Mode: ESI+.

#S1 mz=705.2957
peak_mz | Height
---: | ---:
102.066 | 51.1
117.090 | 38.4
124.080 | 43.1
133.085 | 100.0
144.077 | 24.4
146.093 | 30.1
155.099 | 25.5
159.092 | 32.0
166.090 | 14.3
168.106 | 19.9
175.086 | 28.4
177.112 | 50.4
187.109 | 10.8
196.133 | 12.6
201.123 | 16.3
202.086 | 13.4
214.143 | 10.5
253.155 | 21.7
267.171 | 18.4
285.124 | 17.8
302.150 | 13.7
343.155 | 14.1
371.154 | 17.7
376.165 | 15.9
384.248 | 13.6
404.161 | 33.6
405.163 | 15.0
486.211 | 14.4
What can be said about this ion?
C39H41N6O7+; most likely C39H40N6O7 as [M+H]+. No structure assigned. A better scan would help confirm this. Estimated probability 0.79. Retention 9.2 min.
Annotated peaks: 214.143 C11H20NO3+; 202.086 C12H12NO2+; 201.123 C9H17N2O3+; 196.133 C11H18NO2+; 175.086 C10H11N2O+; 159.092 C10H11N2+; 117.090 C6H13O2+; 102.066 C3H8N3O+
Chance of each structure for C39H40N6O7 [M+H]+: CC1OC(=O)C2CCCN2C(=O)C(Cc2c[nH]c3ccccc23)NC(=O)C(Cc2c[nH]c3cccc(O)c23)NC(=O)C1NC(=O)Cc1ccccc1 (in silico) (0.13); something else (0.87)

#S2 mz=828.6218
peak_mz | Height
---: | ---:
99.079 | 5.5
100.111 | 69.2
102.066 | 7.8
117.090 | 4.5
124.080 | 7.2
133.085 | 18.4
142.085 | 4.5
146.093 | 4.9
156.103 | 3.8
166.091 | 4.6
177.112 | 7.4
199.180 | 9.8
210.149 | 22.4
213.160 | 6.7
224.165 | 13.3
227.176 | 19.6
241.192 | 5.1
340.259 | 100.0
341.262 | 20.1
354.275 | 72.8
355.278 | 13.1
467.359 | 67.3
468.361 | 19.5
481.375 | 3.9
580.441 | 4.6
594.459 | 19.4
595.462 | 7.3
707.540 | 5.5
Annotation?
Ion formula probably C46H82N7O6+. Estimated probability 0.51. Retention 9.3 min.
Annotated peaks: 224.165 C13H22NO2+; 210.149 C12H20NO2+; 199.180 C11H23N2O+; 142.085 C7H12NO2+; 117.090 C6H13O2+; 102.066 C3H8N3O+; 100.111 C6H14N+; 99.079 C6H11O+

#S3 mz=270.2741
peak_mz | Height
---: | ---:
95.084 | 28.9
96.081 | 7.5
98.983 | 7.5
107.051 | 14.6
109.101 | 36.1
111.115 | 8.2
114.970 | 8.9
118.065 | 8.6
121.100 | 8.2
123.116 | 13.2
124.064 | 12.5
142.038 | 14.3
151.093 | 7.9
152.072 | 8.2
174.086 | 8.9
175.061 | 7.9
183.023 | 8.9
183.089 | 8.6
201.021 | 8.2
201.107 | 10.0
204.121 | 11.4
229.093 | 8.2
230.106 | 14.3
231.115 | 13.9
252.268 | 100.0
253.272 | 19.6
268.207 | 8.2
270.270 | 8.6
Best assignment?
Ion formula probably C17H36NO+. A better scan would help confirm this. Estimated probability 0.58. Retention 9.3 min.
Annotated peaks: 252.268 C17H34N+; 123.116 C9H15+; 121.100 C9H13+; 111.115 C8H15+; 109.101 C8H13+; 96.081 C6H10N+; 95.084 C7H11+

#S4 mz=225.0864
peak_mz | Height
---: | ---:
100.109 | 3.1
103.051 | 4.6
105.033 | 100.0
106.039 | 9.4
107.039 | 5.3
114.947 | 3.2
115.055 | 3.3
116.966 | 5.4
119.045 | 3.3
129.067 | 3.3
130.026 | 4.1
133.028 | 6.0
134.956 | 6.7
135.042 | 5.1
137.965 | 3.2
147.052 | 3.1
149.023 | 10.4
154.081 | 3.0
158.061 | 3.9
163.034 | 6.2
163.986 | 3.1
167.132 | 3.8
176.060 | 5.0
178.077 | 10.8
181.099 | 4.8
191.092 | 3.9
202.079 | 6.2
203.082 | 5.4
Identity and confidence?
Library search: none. Formula candidates: C10H13N2O4+ 0.20. Retention 9.3 min.

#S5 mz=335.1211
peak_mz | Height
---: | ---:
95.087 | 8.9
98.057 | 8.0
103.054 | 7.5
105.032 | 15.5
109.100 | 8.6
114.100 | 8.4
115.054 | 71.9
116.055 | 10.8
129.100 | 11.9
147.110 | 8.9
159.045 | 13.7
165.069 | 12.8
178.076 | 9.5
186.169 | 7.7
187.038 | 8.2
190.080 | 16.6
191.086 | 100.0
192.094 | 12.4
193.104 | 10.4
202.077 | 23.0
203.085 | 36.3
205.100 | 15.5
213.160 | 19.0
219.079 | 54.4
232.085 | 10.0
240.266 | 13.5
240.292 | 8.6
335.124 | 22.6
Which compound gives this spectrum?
Probably not a sample metabolite as such: calcium adduct ion, CaC12H25NO7+. Estimated probability 0.57. Retention 9.4 min.

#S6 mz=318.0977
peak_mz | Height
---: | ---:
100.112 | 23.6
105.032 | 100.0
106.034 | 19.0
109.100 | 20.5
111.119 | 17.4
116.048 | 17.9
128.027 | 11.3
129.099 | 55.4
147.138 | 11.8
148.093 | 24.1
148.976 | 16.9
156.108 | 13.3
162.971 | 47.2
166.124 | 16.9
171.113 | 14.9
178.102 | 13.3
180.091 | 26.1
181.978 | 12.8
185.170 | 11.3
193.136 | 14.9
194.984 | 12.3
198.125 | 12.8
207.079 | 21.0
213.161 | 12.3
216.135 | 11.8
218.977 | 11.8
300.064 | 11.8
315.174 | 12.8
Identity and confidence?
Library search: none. No formula scored well. Small ions: 166.124 C10H16NO+, 100.112 C6H14N+. Retention 9.4 min.

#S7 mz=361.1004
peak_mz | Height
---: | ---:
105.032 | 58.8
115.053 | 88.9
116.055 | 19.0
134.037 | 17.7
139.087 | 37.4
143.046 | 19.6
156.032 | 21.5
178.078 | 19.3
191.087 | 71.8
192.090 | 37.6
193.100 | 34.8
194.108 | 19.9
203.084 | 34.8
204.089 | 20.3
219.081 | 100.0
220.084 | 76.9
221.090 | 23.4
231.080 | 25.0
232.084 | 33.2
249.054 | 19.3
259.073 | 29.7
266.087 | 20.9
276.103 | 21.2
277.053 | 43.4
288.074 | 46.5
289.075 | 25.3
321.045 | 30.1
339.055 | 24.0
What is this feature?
C20H18NaO5+; most likely C20H18O5 as [M+Na]+. No structure assigned. Another ion of the same compound would help confirm this. Estimated probability 0.76. Retention 9.5 min.
Annotated peaks: 249.054 C16H9O3+; 231.080 C17H11O+; 219.081 C16H11O+; 143.046 C8H8NaO+

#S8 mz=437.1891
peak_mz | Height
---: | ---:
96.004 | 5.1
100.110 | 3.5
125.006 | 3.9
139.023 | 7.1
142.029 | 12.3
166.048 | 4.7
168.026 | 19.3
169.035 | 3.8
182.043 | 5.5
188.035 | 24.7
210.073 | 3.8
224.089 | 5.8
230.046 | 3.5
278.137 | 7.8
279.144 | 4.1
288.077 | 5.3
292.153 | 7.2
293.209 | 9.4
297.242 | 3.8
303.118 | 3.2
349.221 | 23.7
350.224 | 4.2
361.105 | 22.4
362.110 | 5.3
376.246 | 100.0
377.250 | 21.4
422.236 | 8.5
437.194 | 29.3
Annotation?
Ion formula probably C24H30NaO6+. A better scan would help confirm this. Some main peaks are unassigned, so the spectrum may be mixed. Retention 9.5 min.

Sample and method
Source: Photorhabdus or Xenorhabdus
Instrument: impact
Preparation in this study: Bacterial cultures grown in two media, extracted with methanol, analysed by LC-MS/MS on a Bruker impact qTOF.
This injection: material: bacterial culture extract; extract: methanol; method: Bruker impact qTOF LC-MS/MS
Data set: PhotoXeno Thai screen
Keywords: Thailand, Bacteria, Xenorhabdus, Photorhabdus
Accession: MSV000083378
